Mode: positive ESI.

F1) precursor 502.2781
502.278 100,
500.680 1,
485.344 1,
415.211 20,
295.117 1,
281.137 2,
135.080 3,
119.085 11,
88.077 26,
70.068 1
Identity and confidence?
Formula candidates: C28H40NO7+ (88% of fragment height). Assuming C28H40NO7+: peaks explained: 415.211 C24H31O6+, 281.137 C15H21O5+, 135.080 C9H11O+, 119.085 C9H11+, 88.077 C4H10NO+. Retention 35 s.

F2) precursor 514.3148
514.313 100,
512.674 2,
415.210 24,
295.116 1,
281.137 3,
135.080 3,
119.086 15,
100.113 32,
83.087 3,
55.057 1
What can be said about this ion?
Formula candidates: C30H44NO6+ (84% of fragment height). Assuming C30H44NO6+: assigned ions: 415.210 C24H31O6+, 281.137 C15H21O5+, 135.080 C9H11O+, 119.086 C9H11+, 100.113 C6H14N+, 83.087 C6H11+. Retention 35 s.

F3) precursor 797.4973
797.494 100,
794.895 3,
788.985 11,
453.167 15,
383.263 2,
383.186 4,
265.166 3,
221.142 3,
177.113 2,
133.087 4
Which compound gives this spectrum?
Fragments with one fitting formula: 133.087 C6H13O3+. Retention 38 s.

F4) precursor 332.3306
332.331 100 = precursor,
214.254 1,
212.237 10 = C14H30N+,
164.143 1 = C11H18N+,
136.113 2 = C9H14N+,
119.086 36 = C9H11+,
117.069 4 = C9H9+,
115.054 1,
91.055 4 = C7H7+,
72.081 1
Identity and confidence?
Likely dodecyl-[(4-ethylphenyl)methyl]-dimethylazanium, CCCCCCCCCCCC[N+](C)(C)Cc1ccc(CC)cc1 or a close isomer (C23H42N, [M]+). Likely class: Benzene and substituted derivatives. Retention 68 s.
Possible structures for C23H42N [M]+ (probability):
- dodecyl-[(4-ethylphenyl)methyl]-dimethylazanium, CCCCCCCCCCCC[N+](C)(C)Cc1ccc(CC)cc1 (0.70)
- something else (0.30)

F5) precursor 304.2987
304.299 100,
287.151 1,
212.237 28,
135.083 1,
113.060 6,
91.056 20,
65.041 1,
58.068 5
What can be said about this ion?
The ion is C21H38N+. This scan alone may not settle the call. Retention 75 s.

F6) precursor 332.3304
332.331 100 = precursor,
214.252 2,
212.238 37 = C14H30N+,
119.086 86 = C9H11+,
117.071 13 = C9H9+,
115.054 4,
103.056 1,
91.056 8,
58.068 3
Identity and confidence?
Likely dodecyl-[(4-ethylphenyl)methyl]-dimethylazanium, CCCCCCCCCCCC[N+](C)(C)Cc1ccc(CC)cc1 or a close isomer (C23H42N, [M]+). Likely class: Benzene and substituted derivatives. Retention 78 s.
Possible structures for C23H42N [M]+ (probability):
- dodecyl-[(4-ethylphenyl)methyl]-dimethylazanium, CCCCCCCCCCCC[N+](C)(C)Cc1ccc(CC)cc1 (0.71)
- something else (0.29)

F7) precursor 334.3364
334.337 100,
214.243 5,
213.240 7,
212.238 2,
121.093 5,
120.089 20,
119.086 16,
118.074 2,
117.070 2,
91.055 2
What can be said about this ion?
The ion is C23H42N+. What was isolated is the M+2 isotope of that ion. Retention 80 s.

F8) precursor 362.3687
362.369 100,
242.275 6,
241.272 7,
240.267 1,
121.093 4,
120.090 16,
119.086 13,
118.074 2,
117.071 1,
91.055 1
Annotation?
Fragments with one fitting formula: 119.086 C9H11+, 91.055 C7H7+. Retention 126 s.

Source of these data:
Organism: Mus musculus
Time: 36 weeks of age
Method: QTOF positive mode
Strain: BTBR
Treatment: control diet
Genotype: ob/+ heterozygote
Material: sciatic nerve
Study: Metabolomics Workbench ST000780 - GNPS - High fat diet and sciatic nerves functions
